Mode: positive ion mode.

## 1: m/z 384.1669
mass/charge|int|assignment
127.0389|55.4|C6H7O3+
173.0962|61.7|C12H13O+
189.0913|57.6|C12H13O2+
199.0425|60.1|
201.0913|55.0|C13H13O2+
217.0531|57.0|
231.1015|67.9|C14H15O3+
243.1015|55.6|C15H15O3+
259.0963|57.4|C15H15O4+
261.1121|62.9|C15H17O4+
289.1065|72.7|C16H17O5+
303.1591|54.8|
305.1374|58.3|
321.1316|70.5|
349.1271|100.0|
349.1644|63.2|
367.1371|96.6|
384.1649|56.8|C18H26NO8+ precursor
ID: Ion formula probably C18H26NO8+. tR 5.6 min.

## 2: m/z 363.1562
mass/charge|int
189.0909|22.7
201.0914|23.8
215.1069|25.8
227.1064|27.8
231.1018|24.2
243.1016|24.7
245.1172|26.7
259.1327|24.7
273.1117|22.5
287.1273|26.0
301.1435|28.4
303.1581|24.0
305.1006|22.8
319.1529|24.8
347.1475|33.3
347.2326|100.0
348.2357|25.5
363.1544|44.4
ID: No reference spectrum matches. No formula scored well. tR 5.7 min.

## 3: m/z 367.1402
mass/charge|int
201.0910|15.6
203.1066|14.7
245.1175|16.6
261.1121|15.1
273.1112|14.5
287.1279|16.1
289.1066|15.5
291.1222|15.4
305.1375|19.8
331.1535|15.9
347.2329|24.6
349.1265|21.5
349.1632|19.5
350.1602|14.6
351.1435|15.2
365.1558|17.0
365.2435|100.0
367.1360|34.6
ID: Ion C18H23O8+, likely [M+H]+ of C18H22O8; structure open. tR 5.7 min.

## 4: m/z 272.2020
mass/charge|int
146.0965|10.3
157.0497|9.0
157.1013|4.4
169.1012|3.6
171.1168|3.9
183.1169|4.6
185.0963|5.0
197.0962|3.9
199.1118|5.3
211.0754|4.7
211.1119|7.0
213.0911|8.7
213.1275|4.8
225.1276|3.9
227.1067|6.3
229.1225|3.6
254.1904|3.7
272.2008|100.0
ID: Ion C18H26NO+, likely [M+H]+ of C18H25NO; structure open. tR 5.7 min.

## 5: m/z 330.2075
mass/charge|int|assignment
165.0910|2.4|C10H13O2+
197.0960|2.9|C14H13O+
211.1119|2.8|C15H15O+
225.1274|2.8|C16H17O+
227.1070|2.7|C15H15O2+
239.1066|2.8|
241.1224|3.2|C16H17O2+
257.1171|2.9|C16H17O3+
269.1163|3.6|
271.0956|2.6|
271.1319|2.7|
283.1329|2.5|
285.1113|2.6|
285.1489|3.6|C18H21O3+
288.0900|5.6|
328.1906|3.1|
328.2267|2.5|
330.2062|100.0|C20H28NO3+ precursor
ID: Ion formula probably C20H28NO3+. tR 5.7 min.

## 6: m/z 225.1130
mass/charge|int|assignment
123.0807|20.6|C8H11O+
137.0962|9.9|C9H13O+
143.0731|29.0|
149.0598|14.3|C9H9O2+
149.0962|10.6|C10H13O+
161.0962|10.2|C11H13O+
163.1118|14.9|C11H15O+
165.0548|13.8|C9H9O3+
165.0911|24.4|C10H13O2+
179.1068|18.2|C11H15O2+
191.1067|16.5|
205.1225|11.9|
207.1017|31.7|C12H15O3+
207.1382|10.5|
209.1173|35.2|
223.1119|12.1|
223.1330|11.1|
225.1122|100.0|C12H17O4+ precursor
ID: Ion C12H17O4+, likely [M+H]+ of C12H16O4; structure open. tR 5.4 min.

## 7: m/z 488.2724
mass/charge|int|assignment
59.0498|16.3|C3H7O+
83.0497|2.8|
89.0602|5.0|C4H9O2+
117.0549|100.0|C5H9O3+
118.0581|3.5|
133.0859|3.4|
135.0806|2.4|
153.0545|2.5|
161.0809|13.8|C7H13O4+
163.0754|2.4|
177.0913|2.3|
205.0857|2.5|
219.1014|2.2|
249.1324|2.2|
285.1115|3.2|
329.1386|2.4|
453.1400|2.4|
488.2684|7.1|C20H42NO12+ precursor
ID: Ion C20H42NO12+, likely [M+NH4]+ of C20H38O12; structure open. Likely class: Carboxylic acids and derivatives. tR 5.5 min.
Chance of each structure for C20H38O12 [M+NH4]+: COC(=O)COCCOCCOCCOCCOCCOCCOCCOCC(=O)OC (0.46); O=C(O)CCOCCOCCOCCOCCOCCOCCOCCOCCC(=O)O (0.08); other (0.46)

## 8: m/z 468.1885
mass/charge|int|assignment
227.1064|70.5|C15H15O2+
239.1069|62.1|C16H15O2+
269.1163|60.3|
283.1335|67.6|C18H19O3+
311.1285|68.7|C19H19O4+
345.1333|62.1|C19H21O6+
357.1334|60.5|C20H21O6+
371.1493|65.7|C21H23O6+
387.1428|73.8|
389.1606|72.9|C21H25O7+
405.1539|82.4|C21H25O8+
419.1339|62.7|C21H23O9+
431.1697|62.1|
433.1489|100.0|C22H25O9+
433.1855|69.8|
435.1293|80.7|
451.1599|90.8|C22H27O10+
468.1870|71.2|C22H30NO10+ precursor
ID: Ion formula probably C22H30NO10+. tR 5.6 min.

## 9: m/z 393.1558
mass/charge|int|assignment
173.0965|20.6|C12H13O+
227.1064|27.3|C15H15O2+
229.1224|19.9|C15H17O2+
231.1012|19.8|C14H15O3+
241.1222|18.5|C16H17O2+
273.1120|18.8|C16H17O4+
287.1270|19.6|
299.1276|21.5|C18H19O4+
315.1216|24.0|
329.1385|23.9|C19H21O5+
331.1531|21.3|
347.1487|19.0|C19H23O6+
375.1423|29.8|
376.1761|21.9|
377.1583|23.9|
391.1346|26.4|
391.1718|31.0|
393.1536|100.0|C20H25O8+ precursor
ID: Ion formula probably C20H25O8+. tR 5.7 min.

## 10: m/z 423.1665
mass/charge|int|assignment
201.0911|24.6|C13H13O2+
215.1070|24.9|C14H15O2+
227.1063|27.4|C15H15O2+
239.1066|25.2|C16H15O2+
257.1173|24.1|C16H17O3+
269.1172|25.5|C17H17O3+
271.1329|23.8|C17H19O3+
285.1122|28.0|C17H17O4+
299.1280|26.4|C18H19O4+
327.1222|25.9|C19H19O5+
345.1323|23.7|
359.1483|34.0|C20H23O6+
387.1436|31.3|C21H23O7+
389.1595|37.9|
405.1543|51.2|C21H25O8+
407.1694|30.5|
421.1475|40.4|
423.1642|100.0|C21H27O9+ precursor
ID: Ion formula probably C21H27O9+. tR 5.7 min.

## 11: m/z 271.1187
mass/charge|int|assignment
55.0550|14.5|C4H7+
73.0655|11.6|C4H9O+
115.0757|29.9|C6H11O2+
139.0391|8.8|C7H7O3+
157.0497|100.0|C7H9O4+
183.1171|7.7|
185.0963|7.7|
193.0862|7.4|C11H13O3+
197.0962|7.6|
199.1119|7.8|
211.0755|7.8|
211.1119|11.7|
213.0913|10.1|
225.0912|7.3|
225.1274|9.1|
227.1068|10.7|
269.1166|9.1|
269.1525|8.8|
ID: Ion C13H19O6+, likely [M+H]+ of C13H18O6; structure open. tR 5.7 min.

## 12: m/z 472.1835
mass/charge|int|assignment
137.0600|12.2|C8H9O2+
177.0911|12.7|C11H13O2+
179.0703|12.2|C10H11O3+
217.0860|12.5|C13H13O3+
255.1017|12.2|C16H15O3+
273.1114|14.1|
285.1123|12.5|
287.1277|13.5|C17H19O4+
301.1069|15.7|
377.1225|12.9|C19H21O8+
391.1399|15.8|C20H23O8+
405.1173|16.4|C20H21O9+
419.1700|14.3|
423.1273|13.8|
435.1647|12.4|
437.1443|14.5|C21H25O10+
437.1812|18.3|
470.2145|100.0|
ID: Ion formula probably C21H30NO11+. tR 5.6 min.

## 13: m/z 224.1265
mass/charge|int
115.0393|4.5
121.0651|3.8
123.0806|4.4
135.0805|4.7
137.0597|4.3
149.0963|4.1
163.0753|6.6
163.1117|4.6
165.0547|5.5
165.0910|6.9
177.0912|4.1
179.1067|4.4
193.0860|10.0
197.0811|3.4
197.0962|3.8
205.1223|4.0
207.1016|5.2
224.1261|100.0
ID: The ion is C10H19NNaO3+. This ion alone may not settle the call. tR 5.7 min.

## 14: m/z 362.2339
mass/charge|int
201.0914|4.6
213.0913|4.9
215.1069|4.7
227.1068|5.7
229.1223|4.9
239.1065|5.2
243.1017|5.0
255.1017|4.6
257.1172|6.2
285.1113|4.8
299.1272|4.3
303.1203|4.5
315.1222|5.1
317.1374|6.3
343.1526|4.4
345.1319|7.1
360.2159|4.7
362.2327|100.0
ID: Ion formula probably C21H32NO4+. tR 5.4 min.

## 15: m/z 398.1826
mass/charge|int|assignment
215.1068|37.7|C14H15O2+
257.1167|36.8|
259.0968|43.9|
259.1324|35.4|C16H19O3+
275.1275|38.2|C16H19O4+
303.1216|38.0|
317.1369|34.5|
319.1168|36.9|
321.1313|34.8|
331.1183|38.8|C18H19O6+
335.1463|37.8|
349.1277|39.1|C18H21O7+
363.1438|89.0|C19H23O7+
365.1213|38.3|
379.1359|39.8|
381.1538|63.2|C19H25O8+
396.2382|100.0|
398.1777|34.7|C19H28NO8+ precursor
ID: Ion formula probably C19H28NO8+. tR 5.7 min.
Chance of each structure for C19H24O8 [M+NH4]+: CC(CO)C1OC(=O)C=C2C3(C)C(O)CC(O)C4(C)C(=O)OC(C43)C3OC213 (0.15); other (0.85)

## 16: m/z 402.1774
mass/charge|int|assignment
159.0805|43.0|C11H11O+
189.0907|44.6|C12H13O2+
191.0703|37.2|C11H11O3+
201.0910|40.4|C13H13O2+
215.0704|40.1|C13H11O3+
243.1016|39.8|C15H15O3+
255.1007|42.9|
269.1175|45.3|C17H17O3+
297.1125|37.6|
297.1490|41.3|
307.1170|44.9|C16H19O6+
325.1194|100.0|
335.1123|41.3|C17H19O7+
343.1279|60.2|C15H21NO8+•
357.1310|46.1|
357.1702|39.8|
367.1372|64.4|
400.2482|66.5|
ID: Ion formula probably C18H28NO9+. tR 5.5 min.

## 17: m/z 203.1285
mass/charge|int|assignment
55.0550|4.8|C4H7+
67.0549|3.3|
83.0861|8.2|C6H11+
93.0704|2.9|
97.1017|27.6|C7H13+
107.0859|21.2|C8H11+
124.1123|7.0|
125.0963|45.5|C8H13O+
126.0996|4.3|
135.0805|21.3|C9H11O+
142.1228|12.5|
152.1071|22.8|
153.0911|21.9|C9H13O2+
157.1224|2.9|
170.1176|100.0|
171.1210|9.4|
185.1174|5.2|C10H17O3+
203.1278|16.5|C10H19O4+ precursor
ID: The ion is C10H19O4+. tR 5.7 min.

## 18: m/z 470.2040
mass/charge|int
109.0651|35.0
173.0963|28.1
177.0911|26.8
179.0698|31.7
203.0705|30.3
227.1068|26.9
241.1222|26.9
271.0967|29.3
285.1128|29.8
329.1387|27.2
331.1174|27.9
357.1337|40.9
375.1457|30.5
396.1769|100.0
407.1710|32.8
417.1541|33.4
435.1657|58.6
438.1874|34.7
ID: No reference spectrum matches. No formula scored well. Precursor loses H2O + NH3 to 435.1657. tR 5.6 min.

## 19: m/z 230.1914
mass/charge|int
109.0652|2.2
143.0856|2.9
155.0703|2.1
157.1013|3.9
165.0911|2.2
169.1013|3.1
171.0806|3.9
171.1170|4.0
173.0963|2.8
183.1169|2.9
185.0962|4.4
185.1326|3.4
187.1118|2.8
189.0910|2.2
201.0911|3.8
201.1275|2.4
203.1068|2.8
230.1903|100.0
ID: Ion formula probably C16H24N+. tR 5.5 min.

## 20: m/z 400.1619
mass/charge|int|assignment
155.0703|48.4|C8H11O3+
173.0964|49.2|C12H13O+
201.0909|48.1|C13H13O2+
227.1063|49.3|C15H15O2+
229.0857|46.6|
257.1171|47.3|C16H17O3+
259.1330|45.5|C16H19O3+
261.1125|45.5|C15H17O4+
303.1225|63.6|C17H19O5+
319.1538|48.7|
321.1301|46.8|
347.1488|46.4|
349.1275|65.2|
363.1432|73.4|
365.1220|75.0|
365.1592|100.0|
383.1292|44.5|
398.2324|67.6|
ID: Ion formula probably C18H26NO9+. tR 5.6 min.
Chance of each structure for C18H22O9 [M+NH4]+: CC(O)C1OC(=O)C=C2C3(C)C(O)C(O)C(O)C4(C)C(=O)OC(C43)C3OC213 (0.13); other (0.87)

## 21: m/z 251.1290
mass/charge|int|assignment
111.0443|14.2|C6H7O2+
125.0599|13.3|C7H9O2+
161.0710|100.0|
163.0755|17.1|
173.0960|14.8|C12H13O+
175.0756|21.7|C11H11O2+
177.0910|24.2|C11H13O2+
189.0658|24.7|
191.0703|16.6|C11H11O3+
191.1067|67.6|C12H15O2+
193.0861|15.2|C11H13O3+
193.0973|40.4|
194.1050|33.1|
205.1222|15.0|C13H17O2+
219.1017|45.8|C13H15O3+
221.0921|75.5|
233.1172|22.7|C14H17O3+
251.1274|55.0|C14H19O4+ precursor
ID: The ion is C14H19O4+. tR 5.8 min.
Chance of each structure: COC(=O)C1(C)CCc2c(cc(C)c(O)c2C)O1 as [M+H]+ (0.13); Huaspenone B, COC1=C(C(C)=O)C(=O)C(C)(C=CCCC(C)O)O1 as [M+H-H2O]+ (0.05); COC(=O)C1(C)CCc2c(C)c(O)cc(C)c2O1 as [M+H]+ (0.04); other (0.78)

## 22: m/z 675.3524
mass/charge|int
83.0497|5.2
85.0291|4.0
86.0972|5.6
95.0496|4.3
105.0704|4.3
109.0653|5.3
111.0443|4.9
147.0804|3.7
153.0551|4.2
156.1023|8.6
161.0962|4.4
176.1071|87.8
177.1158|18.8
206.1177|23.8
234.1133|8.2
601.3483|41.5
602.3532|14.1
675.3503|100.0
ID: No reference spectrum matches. Ranked ion formulas (unconfirmed): C35H51N2O11+ (94% of fragment height). Low-mass fragments fit 109.0653 C7H9O+, 86.0972 C5H12N+, 83.0497 C5H7O+. tR 5.7 min.

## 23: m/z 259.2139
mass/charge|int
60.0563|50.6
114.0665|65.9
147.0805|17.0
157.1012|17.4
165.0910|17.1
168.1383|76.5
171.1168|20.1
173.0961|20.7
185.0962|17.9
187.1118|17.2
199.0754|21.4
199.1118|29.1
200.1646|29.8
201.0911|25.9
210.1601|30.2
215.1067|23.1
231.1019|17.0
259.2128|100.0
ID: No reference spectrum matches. No formula scored well. Low-mass fragments fit 114.0665 C4H8N3O+. tR 5.4 min.

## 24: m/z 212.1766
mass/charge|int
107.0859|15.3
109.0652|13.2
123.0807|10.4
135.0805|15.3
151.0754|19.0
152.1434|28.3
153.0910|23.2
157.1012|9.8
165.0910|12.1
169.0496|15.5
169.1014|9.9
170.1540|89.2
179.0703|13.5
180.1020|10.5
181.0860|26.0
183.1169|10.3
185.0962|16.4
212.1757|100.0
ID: Ion formula probably C11H22N3O+. The call may need more than this one scan. tR 5.4 min.

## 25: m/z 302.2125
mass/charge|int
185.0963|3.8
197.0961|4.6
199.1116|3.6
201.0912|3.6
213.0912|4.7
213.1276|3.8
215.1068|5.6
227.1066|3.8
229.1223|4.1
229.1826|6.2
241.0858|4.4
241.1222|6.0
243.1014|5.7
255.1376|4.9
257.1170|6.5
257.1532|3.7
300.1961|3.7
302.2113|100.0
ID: Ion formula probably C19H28NO2+. tR 5.4 min.

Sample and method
Listed for the study as a whole: Synechococcus, environmental samples
MS platform: Q Exactive HF-X
Preparation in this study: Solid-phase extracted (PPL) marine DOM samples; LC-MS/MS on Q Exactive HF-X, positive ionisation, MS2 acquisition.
Method: positive mode, MS2, Q Exactive HF-X
Title: DOM Interlab-LCMS 2021 - lab 18
